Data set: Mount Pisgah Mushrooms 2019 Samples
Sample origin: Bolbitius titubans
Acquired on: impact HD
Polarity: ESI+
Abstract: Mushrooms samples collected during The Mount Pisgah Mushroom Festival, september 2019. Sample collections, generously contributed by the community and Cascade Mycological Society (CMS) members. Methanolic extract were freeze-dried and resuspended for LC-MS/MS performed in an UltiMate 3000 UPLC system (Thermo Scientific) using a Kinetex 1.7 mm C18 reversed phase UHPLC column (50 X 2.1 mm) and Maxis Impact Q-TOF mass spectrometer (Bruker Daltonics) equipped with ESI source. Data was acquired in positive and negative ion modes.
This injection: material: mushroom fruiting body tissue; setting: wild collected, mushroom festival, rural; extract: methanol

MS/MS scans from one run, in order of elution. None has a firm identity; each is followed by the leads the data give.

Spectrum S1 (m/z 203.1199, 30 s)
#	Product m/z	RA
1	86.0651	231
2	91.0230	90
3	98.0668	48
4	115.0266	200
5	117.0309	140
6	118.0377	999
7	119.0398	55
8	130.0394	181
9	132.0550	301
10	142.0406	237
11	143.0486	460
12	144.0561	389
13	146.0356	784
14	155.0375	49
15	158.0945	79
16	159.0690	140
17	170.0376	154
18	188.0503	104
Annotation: Unknown.

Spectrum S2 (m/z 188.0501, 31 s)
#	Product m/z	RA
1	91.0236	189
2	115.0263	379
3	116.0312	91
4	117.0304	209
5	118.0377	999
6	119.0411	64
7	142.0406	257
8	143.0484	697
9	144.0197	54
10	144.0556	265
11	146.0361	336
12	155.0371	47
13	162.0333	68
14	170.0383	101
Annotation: Losses from the precursor: H2O to 170.0383.

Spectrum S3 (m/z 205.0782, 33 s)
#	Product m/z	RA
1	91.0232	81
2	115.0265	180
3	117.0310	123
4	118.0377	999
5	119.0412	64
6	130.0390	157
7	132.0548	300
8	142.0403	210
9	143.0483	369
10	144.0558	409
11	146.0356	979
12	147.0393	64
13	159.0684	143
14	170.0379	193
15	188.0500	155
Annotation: Losses from the precursor: NH3 to 188.0500.

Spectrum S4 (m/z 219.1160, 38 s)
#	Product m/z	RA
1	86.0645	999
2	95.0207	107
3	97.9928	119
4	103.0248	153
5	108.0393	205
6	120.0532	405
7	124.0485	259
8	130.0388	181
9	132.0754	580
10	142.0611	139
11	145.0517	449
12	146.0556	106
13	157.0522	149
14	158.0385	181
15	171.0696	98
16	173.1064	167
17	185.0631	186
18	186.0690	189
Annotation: Unknown.

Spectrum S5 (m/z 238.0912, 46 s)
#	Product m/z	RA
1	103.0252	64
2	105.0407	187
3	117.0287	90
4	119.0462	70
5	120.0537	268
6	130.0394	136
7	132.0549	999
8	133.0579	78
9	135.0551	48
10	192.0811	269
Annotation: Small ions: 132.0549 C7H6N3+, 130.0394 C7H4N3+.

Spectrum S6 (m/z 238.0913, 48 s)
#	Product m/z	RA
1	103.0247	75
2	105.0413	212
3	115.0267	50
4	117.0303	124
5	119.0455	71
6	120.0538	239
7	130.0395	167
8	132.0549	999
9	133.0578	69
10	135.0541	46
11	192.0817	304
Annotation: Small ions: 132.0549 C7H6N3+, 130.0395 C7H4N3+.

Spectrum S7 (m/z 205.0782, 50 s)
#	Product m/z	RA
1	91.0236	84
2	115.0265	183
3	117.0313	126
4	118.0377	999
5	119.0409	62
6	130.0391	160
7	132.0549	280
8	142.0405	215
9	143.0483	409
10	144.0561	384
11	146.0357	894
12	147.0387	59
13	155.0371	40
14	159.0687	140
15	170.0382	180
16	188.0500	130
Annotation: Losses from the precursor: NH3 to 188.0500.

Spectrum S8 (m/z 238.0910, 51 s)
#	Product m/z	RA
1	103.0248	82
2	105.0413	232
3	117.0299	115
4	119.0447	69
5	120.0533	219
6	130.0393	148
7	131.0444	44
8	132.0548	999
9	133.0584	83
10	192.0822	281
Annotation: Small ions: 132.0548 C7H6N3+, 130.0393 C7H4N3+.

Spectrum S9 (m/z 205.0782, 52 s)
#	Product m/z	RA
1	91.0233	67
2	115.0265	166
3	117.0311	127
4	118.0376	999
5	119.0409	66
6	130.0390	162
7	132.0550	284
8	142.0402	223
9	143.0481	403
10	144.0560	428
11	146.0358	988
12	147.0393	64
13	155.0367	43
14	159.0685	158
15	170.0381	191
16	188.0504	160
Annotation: Losses from the precursor: NH3 to 188.0504.

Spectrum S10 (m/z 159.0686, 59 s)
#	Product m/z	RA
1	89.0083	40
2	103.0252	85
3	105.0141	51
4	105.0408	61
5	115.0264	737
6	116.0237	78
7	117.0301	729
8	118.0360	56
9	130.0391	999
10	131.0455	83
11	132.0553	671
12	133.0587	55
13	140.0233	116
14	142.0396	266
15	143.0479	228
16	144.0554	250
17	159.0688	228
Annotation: No confident match or formula.

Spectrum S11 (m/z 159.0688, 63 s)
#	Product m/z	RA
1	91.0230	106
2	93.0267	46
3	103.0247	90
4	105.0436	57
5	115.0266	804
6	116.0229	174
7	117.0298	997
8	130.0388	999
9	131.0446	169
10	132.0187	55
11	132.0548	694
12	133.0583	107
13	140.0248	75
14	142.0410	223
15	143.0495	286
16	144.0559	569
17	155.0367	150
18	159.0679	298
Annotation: Losses from the precursor: NH3 to 142.0410.

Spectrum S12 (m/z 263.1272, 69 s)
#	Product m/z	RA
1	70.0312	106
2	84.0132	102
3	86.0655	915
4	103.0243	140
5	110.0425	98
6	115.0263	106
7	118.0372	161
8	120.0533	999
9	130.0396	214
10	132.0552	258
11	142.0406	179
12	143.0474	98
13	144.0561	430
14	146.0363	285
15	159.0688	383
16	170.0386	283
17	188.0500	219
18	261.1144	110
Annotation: Small ions: 132.0552 C7H6N3+, 130.0396 C7H4N3+.

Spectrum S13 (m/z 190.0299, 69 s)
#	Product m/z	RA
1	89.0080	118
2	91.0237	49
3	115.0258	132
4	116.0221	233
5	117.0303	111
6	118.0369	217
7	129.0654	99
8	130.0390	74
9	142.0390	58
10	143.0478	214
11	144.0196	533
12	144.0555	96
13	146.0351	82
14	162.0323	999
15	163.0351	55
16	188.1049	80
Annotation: Small ions: 144.0555 C8H6N3+.

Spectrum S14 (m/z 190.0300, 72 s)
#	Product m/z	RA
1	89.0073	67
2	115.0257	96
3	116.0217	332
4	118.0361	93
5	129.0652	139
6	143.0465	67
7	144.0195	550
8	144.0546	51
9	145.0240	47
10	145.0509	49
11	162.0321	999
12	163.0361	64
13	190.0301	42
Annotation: Reads as calcium adduct ion (CaC6H13NOCl+). Confidence 0.62.

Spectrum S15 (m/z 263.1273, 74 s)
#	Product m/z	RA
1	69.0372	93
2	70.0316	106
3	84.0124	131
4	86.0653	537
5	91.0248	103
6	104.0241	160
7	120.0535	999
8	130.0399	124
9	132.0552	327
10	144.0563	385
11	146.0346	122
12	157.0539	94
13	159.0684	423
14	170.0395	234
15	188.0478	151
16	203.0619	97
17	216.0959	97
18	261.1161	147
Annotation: Small ions: 132.0552 C7H6N3+, 130.0399 C7H4N3+.

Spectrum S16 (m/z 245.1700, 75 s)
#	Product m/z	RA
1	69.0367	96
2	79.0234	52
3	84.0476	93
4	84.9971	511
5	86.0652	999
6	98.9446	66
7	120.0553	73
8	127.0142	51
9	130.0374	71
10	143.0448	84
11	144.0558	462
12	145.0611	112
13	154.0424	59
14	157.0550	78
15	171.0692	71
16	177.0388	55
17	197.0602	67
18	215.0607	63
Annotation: No annotation.

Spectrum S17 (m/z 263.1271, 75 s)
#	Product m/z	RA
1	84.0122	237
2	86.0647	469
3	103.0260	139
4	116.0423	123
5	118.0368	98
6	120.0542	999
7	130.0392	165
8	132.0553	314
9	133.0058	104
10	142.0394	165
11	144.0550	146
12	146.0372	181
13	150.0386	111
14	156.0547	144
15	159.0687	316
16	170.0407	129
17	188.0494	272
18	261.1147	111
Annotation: Small ions: 144.0550 C8H6N3+, 132.0553 C7H6N3+, 130.0392 C7H4N3+.

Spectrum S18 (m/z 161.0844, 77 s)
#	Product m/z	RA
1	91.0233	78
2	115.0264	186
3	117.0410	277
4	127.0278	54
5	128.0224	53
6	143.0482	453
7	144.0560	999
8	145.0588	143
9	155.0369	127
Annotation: Reads as calcium adduct ion (CaC6H17O2+). Confidence 0.61.

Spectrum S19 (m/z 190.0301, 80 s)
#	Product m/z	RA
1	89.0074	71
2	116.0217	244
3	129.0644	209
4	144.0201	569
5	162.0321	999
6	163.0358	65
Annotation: Reads as calcium adduct ion (CaC6H13NOCl+). Confidence 0.62.

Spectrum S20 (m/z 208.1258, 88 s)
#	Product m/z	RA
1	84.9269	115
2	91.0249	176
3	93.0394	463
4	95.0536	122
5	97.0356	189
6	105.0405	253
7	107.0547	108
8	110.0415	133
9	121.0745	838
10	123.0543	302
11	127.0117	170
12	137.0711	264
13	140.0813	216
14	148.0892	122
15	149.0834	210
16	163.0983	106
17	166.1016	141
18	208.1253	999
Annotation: Unknown.

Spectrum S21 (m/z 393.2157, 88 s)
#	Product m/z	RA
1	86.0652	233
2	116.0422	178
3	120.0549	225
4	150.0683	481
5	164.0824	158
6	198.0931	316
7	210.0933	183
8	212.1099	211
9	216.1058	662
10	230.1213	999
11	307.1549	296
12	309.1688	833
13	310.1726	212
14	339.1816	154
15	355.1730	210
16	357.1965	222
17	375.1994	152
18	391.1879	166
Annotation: Losses from the precursor: 3 H2O to 339.1816. Small ions: 120.0549 C6H6N3+.

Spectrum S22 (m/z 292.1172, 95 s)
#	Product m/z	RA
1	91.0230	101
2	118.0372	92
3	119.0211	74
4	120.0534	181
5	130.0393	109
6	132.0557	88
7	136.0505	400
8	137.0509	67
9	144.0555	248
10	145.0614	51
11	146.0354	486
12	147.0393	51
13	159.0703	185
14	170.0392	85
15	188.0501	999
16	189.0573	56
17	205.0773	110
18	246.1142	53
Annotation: Small ions: 144.0555 C8H6N3+, 130.0393 C7H4N3+.

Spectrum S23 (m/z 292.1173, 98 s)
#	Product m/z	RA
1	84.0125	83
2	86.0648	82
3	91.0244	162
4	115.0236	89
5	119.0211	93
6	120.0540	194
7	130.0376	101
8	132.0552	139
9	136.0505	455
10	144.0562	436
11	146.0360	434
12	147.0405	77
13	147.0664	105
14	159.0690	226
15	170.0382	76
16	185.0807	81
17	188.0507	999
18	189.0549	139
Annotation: Small ions: 132.0552 C7H6N3+.

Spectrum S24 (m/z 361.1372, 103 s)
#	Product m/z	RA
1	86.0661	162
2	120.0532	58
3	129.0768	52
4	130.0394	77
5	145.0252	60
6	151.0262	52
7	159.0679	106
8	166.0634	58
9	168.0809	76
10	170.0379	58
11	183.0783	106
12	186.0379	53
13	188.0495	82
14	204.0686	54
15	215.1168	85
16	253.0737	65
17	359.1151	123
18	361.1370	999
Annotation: Small ions: 130.0394 C7H4N3+.

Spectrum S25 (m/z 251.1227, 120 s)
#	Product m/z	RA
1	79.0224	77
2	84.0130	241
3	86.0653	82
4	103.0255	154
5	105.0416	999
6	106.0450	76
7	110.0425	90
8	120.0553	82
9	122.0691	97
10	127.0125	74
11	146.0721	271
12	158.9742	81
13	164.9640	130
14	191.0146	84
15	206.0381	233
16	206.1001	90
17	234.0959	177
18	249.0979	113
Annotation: Losses from the precursor: NH3 to 234.0959.
